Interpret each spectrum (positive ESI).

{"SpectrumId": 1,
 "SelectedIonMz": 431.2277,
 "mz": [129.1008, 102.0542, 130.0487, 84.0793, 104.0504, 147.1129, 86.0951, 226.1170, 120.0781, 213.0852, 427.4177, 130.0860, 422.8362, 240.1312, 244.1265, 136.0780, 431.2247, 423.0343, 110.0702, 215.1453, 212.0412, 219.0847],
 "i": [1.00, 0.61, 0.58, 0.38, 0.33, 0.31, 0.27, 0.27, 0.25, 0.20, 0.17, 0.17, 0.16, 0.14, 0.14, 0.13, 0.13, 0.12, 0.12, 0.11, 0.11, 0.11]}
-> By mass alone: 130.0487 C5H8NO3+, 102.0542 C4H8NO2+, 86.0951 C5H12N+, 84.0793 C5H10N+. No formula scored well. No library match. RT = 255 s

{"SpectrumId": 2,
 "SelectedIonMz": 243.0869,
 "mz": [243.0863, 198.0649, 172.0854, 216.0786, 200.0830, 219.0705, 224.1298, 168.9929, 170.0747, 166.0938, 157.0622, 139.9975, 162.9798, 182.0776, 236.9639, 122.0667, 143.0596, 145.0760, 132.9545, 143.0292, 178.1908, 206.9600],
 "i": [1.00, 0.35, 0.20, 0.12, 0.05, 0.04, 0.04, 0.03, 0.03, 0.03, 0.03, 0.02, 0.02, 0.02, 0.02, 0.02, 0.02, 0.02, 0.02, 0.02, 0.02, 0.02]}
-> Likely lumichrome, Cc1cc2nc3[nH]c(=O)[nH]c(=O)c3nc2cc1C (C12H10N4O2, [M+H]+). This scan alone may not settle the call. RT = 279 s.
Possible structures for C12H10N4O2 [M+H]+ (probability): lumichrome, Cc1cc2nc3[nH]c(=O)[nH]c(=O)c3nc2cc1C: 83% | something else: 17%
Peak formulas, by exact mass: 243.0863 = C12H11N4O2+ (precursor) | 198.0649 = C11H8N3O+ (CH3NO lost) | 172.0854 = C10H10N3+ (C2HNO2 lost) | 145.0760 = C9H9N2+ (C3H2N2O2 lost) | 143.0596 = C9H7N2+

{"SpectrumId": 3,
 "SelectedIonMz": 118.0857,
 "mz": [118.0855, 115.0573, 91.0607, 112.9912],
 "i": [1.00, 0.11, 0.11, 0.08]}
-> Tentative composition C5H12NO2+. This scan alone may not settle the call. RT = 256 s

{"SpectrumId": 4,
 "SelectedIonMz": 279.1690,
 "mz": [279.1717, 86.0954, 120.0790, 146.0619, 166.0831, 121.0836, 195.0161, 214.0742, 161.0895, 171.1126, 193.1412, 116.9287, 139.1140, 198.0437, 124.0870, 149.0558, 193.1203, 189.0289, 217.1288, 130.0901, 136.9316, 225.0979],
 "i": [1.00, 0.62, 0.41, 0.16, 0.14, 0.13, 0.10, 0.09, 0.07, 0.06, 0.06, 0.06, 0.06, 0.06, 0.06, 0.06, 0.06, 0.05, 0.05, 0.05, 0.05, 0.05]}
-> By mass alone: 86.0954 C5H12N+. Ranked ion formulas (unconfirmed): C15H23N2O3+ (score 0.27, explains 34%). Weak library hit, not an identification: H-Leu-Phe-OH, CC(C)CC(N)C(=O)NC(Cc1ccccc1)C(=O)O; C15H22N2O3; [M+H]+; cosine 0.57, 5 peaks. RT = 251 s

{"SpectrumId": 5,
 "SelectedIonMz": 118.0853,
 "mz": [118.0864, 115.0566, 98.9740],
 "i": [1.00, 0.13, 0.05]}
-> Tentative composition C5H12NO2+. This scan alone may not settle the call. RT = 275 s

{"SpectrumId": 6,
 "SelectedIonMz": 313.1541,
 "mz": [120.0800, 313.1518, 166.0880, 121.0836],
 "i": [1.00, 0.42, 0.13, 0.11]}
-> [M+H]+ of C18H20N2O3; a weak lead is Phe-Phe, NC(Cc1ccccc1)C(=O)NC(Cc1ccccc1)C(=O)O or something close to it. This scan alone may not settle the call. RT = 258 s.
Possible structures for C18H20N2O3 [M+H]+ (probability): Phe-Phe, NC(Cc1ccccc1)C(=O)NC(Cc1ccccc1)C(=O)O: 52% | Cc1ccc(NC(=O)NC(Cc2ccccc2)C(=O)O)cc1C: 5% | something else: 43%
Peak formulas, by exact mass: 313.1518 = C18H21N2O3+ (precursor) | 120.0800 = C8H10N+

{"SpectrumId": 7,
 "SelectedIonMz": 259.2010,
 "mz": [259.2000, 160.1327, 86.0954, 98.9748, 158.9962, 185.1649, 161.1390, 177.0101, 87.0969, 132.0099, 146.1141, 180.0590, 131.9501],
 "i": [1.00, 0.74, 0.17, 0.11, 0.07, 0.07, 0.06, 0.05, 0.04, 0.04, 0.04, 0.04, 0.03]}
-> Tentative composition C13H27N2O3+. RT = 276 s.
Peak formulas, by exact mass: 259.2000 = C13H27N2O3+ (precursor) | 185.1649 = C10H21N2O+ (C3H6O2 lost) | 160.1327 = C8H18NO2+ (C5H9NO lost) | 86.0954 = C5H12N+

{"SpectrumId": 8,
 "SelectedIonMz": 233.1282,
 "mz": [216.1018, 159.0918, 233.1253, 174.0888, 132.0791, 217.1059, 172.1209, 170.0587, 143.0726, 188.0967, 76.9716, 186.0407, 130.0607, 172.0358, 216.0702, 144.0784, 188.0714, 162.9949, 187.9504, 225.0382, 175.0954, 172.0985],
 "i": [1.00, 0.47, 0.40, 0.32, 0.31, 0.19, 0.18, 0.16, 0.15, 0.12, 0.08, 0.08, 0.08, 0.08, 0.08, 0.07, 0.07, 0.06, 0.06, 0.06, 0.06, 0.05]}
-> Ion C13H17N2O2+, likely [M+H]+ of C13H16N2O2; structure open. This scan alone may not settle the call. RT = 262 s.
Possible structures for C13H16N2O2 [M+H]+ (probability): Tryptophan ethyl ester, CCOC(=O)C(N)Cc1c[nH]c2ccccc12: 14% | ethyl 2-amino-3-(1H-indol-4-yl)propanoate, CCOC(=O)C(N)Cc1cccc2[nH]ccc12: 6% | something else: 80%
Peak formulas, by exact mass: 233.1253 = C13H17N2O2+ (precursor) | 216.1018 = C13H14NO2+ (NH3 lost) | 170.0587 = C11H8NO+ (C2H9NO lost) | 159.0918 = C10H11N2+ (C3H6O2 lost) | 132.0791 = C9H10N+

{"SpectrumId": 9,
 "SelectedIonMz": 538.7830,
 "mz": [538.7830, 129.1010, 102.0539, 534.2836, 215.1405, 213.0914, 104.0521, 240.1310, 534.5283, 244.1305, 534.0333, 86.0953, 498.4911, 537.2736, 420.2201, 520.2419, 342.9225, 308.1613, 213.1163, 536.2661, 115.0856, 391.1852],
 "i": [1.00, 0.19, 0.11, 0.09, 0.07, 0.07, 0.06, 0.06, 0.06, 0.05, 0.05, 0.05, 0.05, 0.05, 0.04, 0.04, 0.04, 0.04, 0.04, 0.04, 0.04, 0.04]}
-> By mass alone: 115.0856 C5H11N2O+, 102.0539 C4H8NO2+, 86.0953 C5H12N+. No formula scored well. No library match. RT = 255 s

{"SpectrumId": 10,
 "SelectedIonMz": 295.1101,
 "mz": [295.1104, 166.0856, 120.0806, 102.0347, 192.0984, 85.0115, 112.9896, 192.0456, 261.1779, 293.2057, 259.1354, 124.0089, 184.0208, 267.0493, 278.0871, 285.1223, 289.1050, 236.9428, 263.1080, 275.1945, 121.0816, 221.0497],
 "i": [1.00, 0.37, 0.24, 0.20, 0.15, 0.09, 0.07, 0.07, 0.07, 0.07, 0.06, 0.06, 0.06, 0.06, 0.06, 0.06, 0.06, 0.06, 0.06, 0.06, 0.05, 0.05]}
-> Tentative composition C14H19N2O3S+. RT = 271 s

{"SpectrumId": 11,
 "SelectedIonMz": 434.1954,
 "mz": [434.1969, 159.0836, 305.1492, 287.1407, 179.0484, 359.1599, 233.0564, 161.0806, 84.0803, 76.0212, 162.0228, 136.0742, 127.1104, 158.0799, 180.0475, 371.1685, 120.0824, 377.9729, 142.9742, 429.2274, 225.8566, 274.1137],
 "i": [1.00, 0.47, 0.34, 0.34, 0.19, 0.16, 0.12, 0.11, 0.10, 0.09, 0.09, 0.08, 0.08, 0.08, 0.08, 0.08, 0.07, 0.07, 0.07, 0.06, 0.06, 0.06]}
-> Ion C18H32N3O7S+, likely [M+H]+ of C18H31N3O7S; structure open. This scan alone may not settle the call. RT = 284 s.
Possible structures for C18H31N3O7S [M+H]+ (probability): CCCCCC(=O)CCSCC(NC(=O)CCC(N)C(=O)O)C(=O)NCC(=O)O (in silico): 15% | something else: 85%
Peak formulas, by exact mass: 434.1969 = C18H32N3O7S+ (precursor) | 359.1599 = C16H27N2O5S+ (C2H5NO2 lost) | 287.1407 = C13H23N2O3S+ | 233.0564 = C8H13N2O4S+ | 180.0475 = C9H10NOS+ | 161.0806 = C7H13O4+ | 159.0836 = C8H15OS+ | 158.0799 = C7H12NO3+ | 136.0742 = C8H10NO+ | 127.1104 = C8H15O+ | 120.0824 = C5H14NS+ | 84.0803 = C5H10N+ | 76.0212 = C2H6NS+

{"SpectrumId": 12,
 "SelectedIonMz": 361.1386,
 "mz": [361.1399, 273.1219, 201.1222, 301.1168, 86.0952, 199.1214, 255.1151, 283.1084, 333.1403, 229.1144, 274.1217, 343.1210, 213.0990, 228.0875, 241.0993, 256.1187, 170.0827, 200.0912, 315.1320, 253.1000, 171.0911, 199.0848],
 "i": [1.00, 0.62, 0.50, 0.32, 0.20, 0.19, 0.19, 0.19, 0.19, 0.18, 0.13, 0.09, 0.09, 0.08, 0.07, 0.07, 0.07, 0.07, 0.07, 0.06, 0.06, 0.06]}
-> Tentative composition C18H21N2O6+. RT = 256 s.
Peak formulas, by exact mass: 361.1399 = C18H21N2O6+ (precursor) | 333.1403 = C17H21N2O5+ (CO lost) | 315.1320 = C17H19N2O4+ (CH2O2 lost) | 301.1168 = C16H17N2O4+ (C2H4O2 lost) | 283.1084 = C16H15N2O3+ (C2H6O3 lost) | 273.1219 = C15H17N2O3+ (C3H4O3 lost) | 200.0912 = C9H14NO4+ | 199.1214 = C13H15N2+ | 199.0848 = C12H11N2O+ | 171.0911 = C11H11N2+ | 86.0952 = C5H12N+

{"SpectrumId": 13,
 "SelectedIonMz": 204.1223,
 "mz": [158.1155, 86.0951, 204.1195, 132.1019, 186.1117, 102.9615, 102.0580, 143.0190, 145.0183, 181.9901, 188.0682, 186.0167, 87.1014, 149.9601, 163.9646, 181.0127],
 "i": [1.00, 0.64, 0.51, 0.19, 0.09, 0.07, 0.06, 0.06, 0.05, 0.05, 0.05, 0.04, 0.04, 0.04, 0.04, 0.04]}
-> Losses from the precursor: CH2O2 to 158.1155. Ranked ion formulas (unconfirmed): C9H18NO4+ (score 0.93, explains 51%). The first would be C9H17NO4 as [M+H]+. Assuming C9H18NO4+: fragments: 186.1117 C9H16NO3+, 158.1155 C8H16NO2+, 132.1019 C6H14NO2+, 86.0951 C5H12N+. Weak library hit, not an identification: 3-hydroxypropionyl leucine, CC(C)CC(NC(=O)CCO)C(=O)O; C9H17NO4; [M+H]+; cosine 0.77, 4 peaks. RT = 250 s

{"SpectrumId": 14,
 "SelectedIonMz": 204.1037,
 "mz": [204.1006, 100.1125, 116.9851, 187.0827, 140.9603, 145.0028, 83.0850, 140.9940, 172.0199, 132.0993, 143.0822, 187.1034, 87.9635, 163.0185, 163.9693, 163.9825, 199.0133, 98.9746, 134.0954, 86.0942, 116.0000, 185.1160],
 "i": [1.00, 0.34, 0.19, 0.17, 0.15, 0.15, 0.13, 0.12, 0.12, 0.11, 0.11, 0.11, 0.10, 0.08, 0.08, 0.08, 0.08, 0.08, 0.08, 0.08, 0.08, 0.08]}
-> By mass alone: 100.1125 C6H14N+, 83.0850 C6H11+. No formula scored well. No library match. RT = 263 s

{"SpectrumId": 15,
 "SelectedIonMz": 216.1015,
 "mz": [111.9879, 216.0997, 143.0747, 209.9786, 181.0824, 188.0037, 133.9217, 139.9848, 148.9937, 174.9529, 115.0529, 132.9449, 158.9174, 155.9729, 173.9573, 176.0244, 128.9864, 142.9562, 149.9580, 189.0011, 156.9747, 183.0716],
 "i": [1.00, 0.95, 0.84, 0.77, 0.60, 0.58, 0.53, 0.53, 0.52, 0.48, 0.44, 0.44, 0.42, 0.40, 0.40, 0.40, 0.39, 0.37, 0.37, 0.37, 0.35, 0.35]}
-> Tentative composition C13H14NO2+. This scan alone may not settle the call. Some main peaks are unassigned, so the spectrum may be mixed. RT = 262 s

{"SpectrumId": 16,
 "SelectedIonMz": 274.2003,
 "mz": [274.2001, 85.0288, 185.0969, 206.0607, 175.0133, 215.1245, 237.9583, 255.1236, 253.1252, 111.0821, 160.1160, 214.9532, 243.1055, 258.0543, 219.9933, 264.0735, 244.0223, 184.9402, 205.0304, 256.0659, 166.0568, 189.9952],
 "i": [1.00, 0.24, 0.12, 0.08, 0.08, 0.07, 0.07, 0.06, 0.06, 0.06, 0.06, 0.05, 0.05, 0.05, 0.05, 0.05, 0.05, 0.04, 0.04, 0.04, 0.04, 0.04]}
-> Tentative composition C14H28NO4+. RT = 274 s

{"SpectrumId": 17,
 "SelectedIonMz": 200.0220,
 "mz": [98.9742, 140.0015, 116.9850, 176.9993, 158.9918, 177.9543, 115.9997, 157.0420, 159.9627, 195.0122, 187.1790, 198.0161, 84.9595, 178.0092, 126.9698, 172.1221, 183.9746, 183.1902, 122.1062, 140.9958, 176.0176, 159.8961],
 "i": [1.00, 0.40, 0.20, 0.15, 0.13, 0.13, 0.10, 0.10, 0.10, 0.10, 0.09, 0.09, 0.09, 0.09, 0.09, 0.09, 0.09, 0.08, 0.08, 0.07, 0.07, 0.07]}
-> Reads as calcium adduct ion (CaC6H10NO4+). This scan alone may not settle the call. RT = 276 s

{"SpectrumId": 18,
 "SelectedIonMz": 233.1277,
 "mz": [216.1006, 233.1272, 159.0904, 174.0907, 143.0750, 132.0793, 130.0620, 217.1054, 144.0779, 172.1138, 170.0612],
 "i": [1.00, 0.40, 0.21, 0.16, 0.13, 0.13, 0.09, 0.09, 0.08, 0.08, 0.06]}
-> Ion C13H17N2O2+, likely [M+H]+ of C13H16N2O2; structure open. This scan alone may not settle the call. RT = 261 s.
Possible structures for C13H16N2O2 [M+H]+ (probability): Tryptophan ethyl ester, CCOC(=O)C(N)Cc1c[nH]c2ccccc12: 14% | ethyl 2-amino-3-(1H-indol-4-yl)propanoate, CCOC(=O)C(N)Cc1cccc2[nH]ccc12: 6% | something else: 80%
Peak formulas, by exact mass: 233.1272 = C13H17N2O2+ (precursor) | 216.1006 = C13H14NO2+ (NH3 lost) | 174.0907 = C11H12NO+ (C2H5NO lost) | 159.0904 = C10H11N2+ (C3H6O2 lost) | 132.0793 = C9H10N+

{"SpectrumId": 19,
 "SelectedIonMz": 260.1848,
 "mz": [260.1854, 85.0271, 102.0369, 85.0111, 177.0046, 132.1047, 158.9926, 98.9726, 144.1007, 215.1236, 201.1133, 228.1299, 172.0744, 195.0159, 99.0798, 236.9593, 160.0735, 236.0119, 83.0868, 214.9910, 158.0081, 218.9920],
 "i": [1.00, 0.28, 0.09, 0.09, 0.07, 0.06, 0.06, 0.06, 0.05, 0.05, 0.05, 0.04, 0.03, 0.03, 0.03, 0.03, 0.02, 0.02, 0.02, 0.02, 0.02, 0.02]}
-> Tentative composition C13H26NO4+. RT = 252 s

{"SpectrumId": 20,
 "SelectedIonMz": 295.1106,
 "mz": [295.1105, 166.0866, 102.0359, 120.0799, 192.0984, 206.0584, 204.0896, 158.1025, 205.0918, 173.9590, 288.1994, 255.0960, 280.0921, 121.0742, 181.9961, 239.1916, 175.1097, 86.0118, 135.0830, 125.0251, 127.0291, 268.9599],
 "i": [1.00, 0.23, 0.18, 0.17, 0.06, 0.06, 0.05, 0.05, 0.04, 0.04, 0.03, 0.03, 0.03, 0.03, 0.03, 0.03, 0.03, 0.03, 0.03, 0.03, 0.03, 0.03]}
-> Tentative composition C14H19N2O3S+. Class: Carboxylic acids and derivatives. RT = 273 s.
Peak formulas, by exact mass: 295.1105 = C14H19N2O3S+ (precursor) | 175.1097 = C12H15O+ | 166.0866 = C9H12NO2+ | 135.0830 = C6H15OS+ | 121.0742 = C7H9N2+ | 120.0799 = C8H10N+ | 102.0359 = C4H8NS+

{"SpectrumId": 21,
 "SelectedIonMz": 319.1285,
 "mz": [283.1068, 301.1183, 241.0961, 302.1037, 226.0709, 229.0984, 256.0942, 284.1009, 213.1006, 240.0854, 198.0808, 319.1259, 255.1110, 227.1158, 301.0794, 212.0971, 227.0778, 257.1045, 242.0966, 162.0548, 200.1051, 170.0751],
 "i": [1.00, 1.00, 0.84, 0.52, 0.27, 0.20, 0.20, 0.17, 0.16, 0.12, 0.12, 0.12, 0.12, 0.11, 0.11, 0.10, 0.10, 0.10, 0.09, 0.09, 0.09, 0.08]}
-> Ion C16H19N2O5+, likely [M+H]+ of C16H18N2O5; structure open. RT = 274 s.
Peak formulas, by exact mass: 319.1259 = C16H19N2O5+ (precursor) | 301.1183 = C16H17N2O4+ (H2O lost) | 283.1068 = C16H15N2O3+ (2 H2O lost) | 256.0942 = C15H14NO3+ (CH5NO2 lost) | 255.1110 = C15H15N2O2+ (CH2O2 + H2O lost) | 241.0961 = C14H13N2O2+ (C2H6O3 lost) | 240.0854 = C11H14NO5+ (C5H5N lost) | 227.1158 = C14H15N2O+ (C2H4O4 lost) | 226.0709 = C10H12NO5+ (C6H7N lost) | 213.1006 = C13H13N2O+ | 200.1051 = C13H14NO+ | 162.0548 = C9H8NO2+

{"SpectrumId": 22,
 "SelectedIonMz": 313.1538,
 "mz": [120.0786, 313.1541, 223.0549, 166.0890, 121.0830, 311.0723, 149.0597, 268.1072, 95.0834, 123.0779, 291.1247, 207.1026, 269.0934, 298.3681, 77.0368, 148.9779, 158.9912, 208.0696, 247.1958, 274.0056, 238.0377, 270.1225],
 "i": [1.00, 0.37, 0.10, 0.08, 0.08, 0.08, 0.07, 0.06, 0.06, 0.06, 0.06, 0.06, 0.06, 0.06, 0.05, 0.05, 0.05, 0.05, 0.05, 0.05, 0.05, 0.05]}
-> [M+H]+ of C18H20N2O3; a weak lead is Phe-Phe, NC(Cc1ccccc1)C(=O)NC(Cc1ccccc1)C(=O)O or something close to it. RT = 260 s.
Possible structures for C18H20N2O3 [M+H]+ (probability): Phe-Phe, NC(Cc1ccccc1)C(=O)NC(Cc1ccccc1)C(=O)O: 58% | Cc1ccc(NC(=O)NC(Cc2ccccc2)C(=O)O)cc1C: 4% | something else: 38%
Peak formulas, by exact mass: 313.1541 = C18H21N2O3+ (precursor) | 149.0597 = C9H9O2+ | 77.0368 = C6H5+

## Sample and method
Species: Mus musculus
Mass spectrometer: maXis
Health: autism spectrum disorder model
Project: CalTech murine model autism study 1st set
